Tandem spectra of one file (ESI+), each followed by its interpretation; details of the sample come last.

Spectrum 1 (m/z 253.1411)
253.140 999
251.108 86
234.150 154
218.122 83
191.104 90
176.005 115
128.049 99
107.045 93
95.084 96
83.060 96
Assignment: Best ion formula, uncertain: C12H22NaO4+. Another ion of the same compound would help confirm this. It comes off at 4.0 min.

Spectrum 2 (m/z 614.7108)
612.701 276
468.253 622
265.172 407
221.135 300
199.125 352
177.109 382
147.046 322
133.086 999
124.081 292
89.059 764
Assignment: By mass alone: 133.086 C6H13O3+, 89.059 C4H9O2+. Commonly read as 133.086 (polyethylene glycol unit), 89.059 (polyethylene glycol unit), though other structures fit. It comes off at 3.9 min.

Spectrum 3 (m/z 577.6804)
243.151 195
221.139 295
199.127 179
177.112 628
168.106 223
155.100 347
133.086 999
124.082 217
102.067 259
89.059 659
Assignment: By mass alone: 133.086 C6H13O3+, 89.059 C4H9O2+. Commonly read as 133.086 (polyethylene glycol unit), 89.059 (polyethylene glycol unit), though other structures fit. It comes off at 3.9 min.

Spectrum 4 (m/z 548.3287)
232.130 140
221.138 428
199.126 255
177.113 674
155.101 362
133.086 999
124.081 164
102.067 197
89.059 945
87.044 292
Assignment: Best ion formula, uncertain: C23H50NO13+. This spectrum alone may not be enough to confirm it. It comes off at 3.8 min.
Ranked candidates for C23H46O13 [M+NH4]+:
  O=COCCOCCOCCOCCOCCOCCOCCOCCOCCOCCOCCO (in silico), p=11%
  none of these, p=89%

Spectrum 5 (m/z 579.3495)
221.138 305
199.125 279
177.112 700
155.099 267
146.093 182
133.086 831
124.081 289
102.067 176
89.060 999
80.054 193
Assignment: By mass alone: 133.086 C6H13O3+, 89.060 C4H9O2+. Commonly read as 133.086 (polyethylene glycol unit), 89.060 (polyethylene glycol unit), though other structures fit. It comes off at 3.9 min.

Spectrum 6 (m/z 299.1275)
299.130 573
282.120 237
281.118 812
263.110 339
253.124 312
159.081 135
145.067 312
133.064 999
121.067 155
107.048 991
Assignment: Precursor loses H2O to 281.118. It comes off at 4.0 min.

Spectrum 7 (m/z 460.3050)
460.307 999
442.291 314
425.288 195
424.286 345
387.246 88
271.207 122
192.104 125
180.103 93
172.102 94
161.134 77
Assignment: Composition C27H42NO5+; not identified further. This scan alone may not settle the call. It comes off at 4.2 min.

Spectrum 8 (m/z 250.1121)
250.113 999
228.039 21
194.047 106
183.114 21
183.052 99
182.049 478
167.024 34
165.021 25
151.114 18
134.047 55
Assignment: Precursor loses C5H8 to 182.049. Best ion formula, uncertain: C11H16N5S+. May be an in-source fragment. It comes off at 4.0 min.

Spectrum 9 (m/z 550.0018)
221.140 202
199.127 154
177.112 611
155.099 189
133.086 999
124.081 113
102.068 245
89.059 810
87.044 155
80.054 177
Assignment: By mass alone: 133.086 C6H13O3+, 89.059 C4H9O2+, 87.044 C4H7O2+. Commonly read as 133.086 (polyethylene glycol unit), 89.059 (polyethylene glycol unit), though other structures fit. It comes off at 3.9 min.

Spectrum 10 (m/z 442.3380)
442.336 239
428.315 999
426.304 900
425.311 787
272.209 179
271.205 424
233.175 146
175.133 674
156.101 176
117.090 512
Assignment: Precursor loses NH3 to 425.311. Best ion formula, uncertain: C21H48NO8+. It comes off at 4.1 min.

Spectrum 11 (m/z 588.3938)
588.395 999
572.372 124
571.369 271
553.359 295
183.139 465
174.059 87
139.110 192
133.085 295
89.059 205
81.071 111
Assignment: Best ion formula, uncertain: C27H58NO12+. This scan alone may not settle the call. It comes off at 4.0 min.

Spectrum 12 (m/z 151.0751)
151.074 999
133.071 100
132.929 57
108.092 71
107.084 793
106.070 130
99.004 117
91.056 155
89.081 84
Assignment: Precursor loses CO2 to 107.084. Composition C9H11O2+; not identified further. This scan alone may not settle the call. It comes off at 3.9 min.

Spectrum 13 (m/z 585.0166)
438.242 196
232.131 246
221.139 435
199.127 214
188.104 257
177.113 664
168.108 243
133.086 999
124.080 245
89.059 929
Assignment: By mass alone: 133.086 C6H13O3+, 89.059 C4H9O2+. Commonly read as 133.086 (polyethylene glycol unit), 89.059 (polyethylene glycol unit), though other structures fit. It comes off at 3.9 min.

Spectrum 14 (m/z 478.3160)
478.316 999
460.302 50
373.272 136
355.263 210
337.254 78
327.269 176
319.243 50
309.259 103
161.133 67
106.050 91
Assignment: Likely formula C27H43NO6 ([M+H]+, ion C27H44NO6+). It comes off at 4.1 min.
Ranked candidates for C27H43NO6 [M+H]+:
  CC(CCC(=O)NC(CO)C(=O)O)C1CCC2C3CCC4CC(O)CCC4(C)C3CC(=O)C12C (in silico), p=15%
  none of these, p=85%

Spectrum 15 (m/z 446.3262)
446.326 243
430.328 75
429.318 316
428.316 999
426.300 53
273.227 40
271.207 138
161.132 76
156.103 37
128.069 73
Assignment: Precursor loses H2O to 428.316. Composition C27H44NO4+; not identified further. This scan alone may not settle the call. It comes off at 4.1 min.

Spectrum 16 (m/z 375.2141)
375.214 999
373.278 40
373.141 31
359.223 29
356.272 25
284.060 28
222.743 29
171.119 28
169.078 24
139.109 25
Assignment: Best ion formula, uncertain: C20H32NaO5+. It comes off at 3.9 min.

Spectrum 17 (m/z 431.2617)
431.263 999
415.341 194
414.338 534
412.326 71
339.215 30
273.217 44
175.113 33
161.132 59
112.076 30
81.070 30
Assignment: By mass alone: 161.132 C12H17+, 112.076 C6H10NO+, 81.070 C6H9+. It comes off at 4.1 min.

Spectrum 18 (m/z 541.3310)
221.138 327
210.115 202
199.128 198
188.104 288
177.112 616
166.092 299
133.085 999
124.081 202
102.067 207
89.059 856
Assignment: By mass alone: 89.059 C4H9O2+. Commonly read as 89.059 (polyethylene glycol unit), though other structures fit. It comes off at 3.8 min.

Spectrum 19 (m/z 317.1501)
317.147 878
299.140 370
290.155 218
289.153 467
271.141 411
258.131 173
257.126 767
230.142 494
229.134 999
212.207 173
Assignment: Likely formula C17H20N2O4 ([M+H]+, ion C17H21N2O4+). It comes off at 4.0 min.

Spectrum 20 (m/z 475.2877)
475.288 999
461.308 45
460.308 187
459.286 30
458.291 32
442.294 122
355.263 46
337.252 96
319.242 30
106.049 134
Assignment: By mass alone: 106.049 C3H8NO3+. It comes off at 4.2 min.

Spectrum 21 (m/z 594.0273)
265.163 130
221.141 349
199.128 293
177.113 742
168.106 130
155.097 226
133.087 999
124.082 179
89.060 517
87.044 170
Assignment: By mass alone: 89.060 C4H9O2+, 87.044 C4H7O2+. Commonly read as 89.060 (polyethylene glycol unit), though other structures fit. It comes off at 3.9 min.

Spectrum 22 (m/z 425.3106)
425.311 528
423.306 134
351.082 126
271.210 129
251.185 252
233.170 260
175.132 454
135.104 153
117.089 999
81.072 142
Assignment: Best ion formula, uncertain: C21H45O8+. Much of the strong signal is not assigned to this ion. It comes off at 4.1 min.

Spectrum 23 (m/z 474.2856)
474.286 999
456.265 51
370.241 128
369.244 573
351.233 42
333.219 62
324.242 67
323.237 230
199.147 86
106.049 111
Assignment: Best ion formula, uncertain: C27H40NO6+. This scan alone may not settle the call. It comes off at 4.0 min.

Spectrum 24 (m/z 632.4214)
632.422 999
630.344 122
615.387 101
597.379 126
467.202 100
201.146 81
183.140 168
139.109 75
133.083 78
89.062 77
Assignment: Best ion formula, uncertain: C29H62NO13+. This scan alone may not settle the call. It comes off at 4.1 min.

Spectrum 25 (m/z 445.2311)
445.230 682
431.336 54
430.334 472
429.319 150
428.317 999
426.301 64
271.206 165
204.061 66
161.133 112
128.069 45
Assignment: Composition C22H34N2NaO6+; not identified further. Another ion of the same compound would help confirm this. Much of the strong signal is not assigned to this ion. It comes off at 3.9 min.

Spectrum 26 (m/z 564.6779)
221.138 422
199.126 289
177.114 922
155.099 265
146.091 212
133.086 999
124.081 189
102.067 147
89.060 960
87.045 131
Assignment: By mass alone: 133.086 C6H13O3+, 89.060 C4H9O2+. Commonly read as 133.086 (polyethylene glycol unit), 89.060 (polyethylene glycol unit), though other structures fit. It comes off at 3.9 min.

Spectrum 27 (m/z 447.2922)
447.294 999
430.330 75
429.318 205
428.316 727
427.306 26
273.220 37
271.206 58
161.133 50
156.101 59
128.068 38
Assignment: Best ion formula, uncertain: C21H44NaO8+. Another ion of the same compound would help confirm this. It comes off at 4.0 min.

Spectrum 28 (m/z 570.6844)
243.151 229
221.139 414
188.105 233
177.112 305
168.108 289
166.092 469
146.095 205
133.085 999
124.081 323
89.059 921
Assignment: By mass alone: 89.059 C4H9O2+. Commonly read as 89.059 (polyethylene glycol unit), though other structures fit. It comes off at 3.9 min.

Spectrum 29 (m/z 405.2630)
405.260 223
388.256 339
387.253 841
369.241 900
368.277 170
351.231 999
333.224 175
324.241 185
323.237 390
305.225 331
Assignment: Precursor loses H2O to 387.253, 2 H2O to 369.241, 3 H2O to 351.231. Likely formula C24H36O5 ([M+H]+, ion C24H37O5+). Likely class: Steroids and steroid derivatives. It comes off at 4.1 min.
Ranked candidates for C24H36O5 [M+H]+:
  2beta,3beta-Dihydroxy-6-oxo-5alpha-chol-7-en-24-oic acid, CC(CCC(=O)O)C1CCC2C3=CC(=O)C4CC(O)C(O)CC4(C)C3CCC21C, p=10%
  3alpha-Hydroxy-1,7-dioxo-5beta-cholan-24-oic Acid, CC(CCC(=O)O)C1CCC2C3C(=O)CC4CC(O)CC(=O)C4(C)C3CCC12C, p=6%
  CC(CCC(=O)O)C1CCC2C3C(=CC(=O)C12C)C1(C)CCC(O)CC1CC3O, p=5%
  3a-7,12-diketo-cholanic-acid, CC(CCC(=O)O)C1CCC2C3C(=O)CC4CC(O)CCC4(C)C3CC(=O)C12C, p=4%
  none of these, p=75%

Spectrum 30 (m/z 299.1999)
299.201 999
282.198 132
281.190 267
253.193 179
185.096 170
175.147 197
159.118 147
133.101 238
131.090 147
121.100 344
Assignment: Precursor loses H2O to 281.190. Best ion formula, uncertain: C20H27O2+. It comes off at 3.9 min.

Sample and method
Source: Homo sapiens
Acquired on: maXis impact HD
Extract: 90% ethanol-water
Method: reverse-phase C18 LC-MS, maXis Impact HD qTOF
Material: stool (fecal swab)
Study: American Gut Phase 1 - Metabolomics
Accession: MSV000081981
